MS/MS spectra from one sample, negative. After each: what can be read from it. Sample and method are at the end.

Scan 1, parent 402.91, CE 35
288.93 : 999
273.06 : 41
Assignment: Likely inorganic or metal-containing ion. This scan alone may not settle the call. Confidence 0.78. Retention time: 577 s.

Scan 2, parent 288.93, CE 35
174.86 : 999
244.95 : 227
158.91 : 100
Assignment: Likely inorganic or metal-containing ion. Confidence 0.65. Retention time: 577 s.

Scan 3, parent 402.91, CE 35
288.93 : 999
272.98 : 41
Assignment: Likely inorganic or metal-containing ion. This scan alone may not settle the call. Confidence 0.78. Retention time: 579 s.

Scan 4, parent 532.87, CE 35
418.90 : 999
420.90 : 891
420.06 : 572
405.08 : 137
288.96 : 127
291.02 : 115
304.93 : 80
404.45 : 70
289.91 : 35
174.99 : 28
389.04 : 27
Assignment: Likely inorganic or metal-containing ion. This scan alone may not settle the call. Confidence 0.78. Retention time: 585 s.

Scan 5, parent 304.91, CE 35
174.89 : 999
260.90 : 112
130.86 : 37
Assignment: Likely inorganic or metal-containing ion. Confidence 0.65. Retention time: 587 s.

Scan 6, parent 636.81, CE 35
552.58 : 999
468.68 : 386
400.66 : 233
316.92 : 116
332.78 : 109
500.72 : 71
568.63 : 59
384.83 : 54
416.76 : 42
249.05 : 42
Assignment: Likely inorganic or metal-containing ion. Confidence 0.65. Retention time: 634 s.

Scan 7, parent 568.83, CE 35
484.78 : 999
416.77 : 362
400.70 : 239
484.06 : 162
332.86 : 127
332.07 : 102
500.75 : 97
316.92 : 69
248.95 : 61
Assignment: Likely inorganic or metal-containing ion. Confidence 0.65. Retention time: 634 s.

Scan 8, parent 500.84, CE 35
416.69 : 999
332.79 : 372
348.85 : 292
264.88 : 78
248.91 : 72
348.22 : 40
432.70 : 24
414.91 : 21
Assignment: Likely inorganic or metal-containing ion. Confidence 0.65. Retention time: 644 s.

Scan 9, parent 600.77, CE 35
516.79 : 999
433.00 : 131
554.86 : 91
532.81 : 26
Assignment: Likely inorganic or metal-containing ion. Confidence 0.65. Retention time: 660 s.

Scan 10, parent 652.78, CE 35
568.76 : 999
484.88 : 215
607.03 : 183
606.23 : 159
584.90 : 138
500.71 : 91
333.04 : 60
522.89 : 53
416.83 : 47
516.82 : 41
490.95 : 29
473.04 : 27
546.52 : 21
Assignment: Likely inorganic or metal-containing ion. Confidence 0.65. Retention time: 662 s.

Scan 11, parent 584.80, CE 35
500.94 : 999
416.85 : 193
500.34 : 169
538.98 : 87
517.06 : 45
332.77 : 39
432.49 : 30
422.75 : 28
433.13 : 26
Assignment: Likely inorganic or metal-containing ion. Confidence 0.65. Retention time: 665 s.

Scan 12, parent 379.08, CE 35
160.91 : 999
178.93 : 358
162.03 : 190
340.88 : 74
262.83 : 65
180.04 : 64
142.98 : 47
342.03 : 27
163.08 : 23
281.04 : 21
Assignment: Likely inorganic or metal-containing ion. Confidence 0.65. Retention time: 690 s.

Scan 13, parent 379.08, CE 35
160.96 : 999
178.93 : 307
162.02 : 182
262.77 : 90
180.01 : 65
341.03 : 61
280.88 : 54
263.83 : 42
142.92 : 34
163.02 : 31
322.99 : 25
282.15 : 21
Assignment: Likely inorganic or metal-containing ion. Confidence 0.65. Retention time: 761 s.

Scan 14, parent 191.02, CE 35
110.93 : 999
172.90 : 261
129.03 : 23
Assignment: Likely inorganic or metal-containing ion. Confidence 0.65. Retention time: 806 s.

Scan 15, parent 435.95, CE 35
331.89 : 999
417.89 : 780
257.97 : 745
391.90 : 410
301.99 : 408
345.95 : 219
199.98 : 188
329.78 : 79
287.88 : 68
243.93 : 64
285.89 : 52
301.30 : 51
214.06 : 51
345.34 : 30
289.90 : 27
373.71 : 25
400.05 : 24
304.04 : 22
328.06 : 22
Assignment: Likely inorganic or metal-containing ion. Confidence 0.65. Retention time: 807 s.

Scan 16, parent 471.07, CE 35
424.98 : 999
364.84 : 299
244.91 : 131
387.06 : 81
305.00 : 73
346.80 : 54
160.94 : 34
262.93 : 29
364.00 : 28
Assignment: Likely inorganic or metal-containing ion. Confidence 0.65. Retention time: 941 s.

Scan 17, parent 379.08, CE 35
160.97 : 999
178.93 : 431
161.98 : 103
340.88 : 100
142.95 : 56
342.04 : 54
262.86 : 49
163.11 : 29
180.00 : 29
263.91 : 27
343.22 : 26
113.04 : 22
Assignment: Likely inorganic or metal-containing ion. Confidence 0.65. Retention time: 1045 s.

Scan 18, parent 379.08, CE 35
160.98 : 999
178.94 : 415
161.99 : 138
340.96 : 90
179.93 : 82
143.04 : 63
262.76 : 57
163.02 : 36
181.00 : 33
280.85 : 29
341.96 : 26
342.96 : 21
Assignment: Likely inorganic or metal-containing ion. Confidence 0.65. Retention time: 1070 s.

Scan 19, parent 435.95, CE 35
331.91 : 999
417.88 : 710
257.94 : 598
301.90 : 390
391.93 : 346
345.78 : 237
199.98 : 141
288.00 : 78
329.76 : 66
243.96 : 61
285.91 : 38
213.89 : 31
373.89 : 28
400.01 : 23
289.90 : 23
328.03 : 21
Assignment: Likely inorganic or metal-containing ion. Confidence 0.65. Retention time: 1122 s.

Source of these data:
Listed for the study as a whole: food metagenome, blank sample
Mass spectrometer: LTQ-FT (Thermo Fisher Scientific)
Run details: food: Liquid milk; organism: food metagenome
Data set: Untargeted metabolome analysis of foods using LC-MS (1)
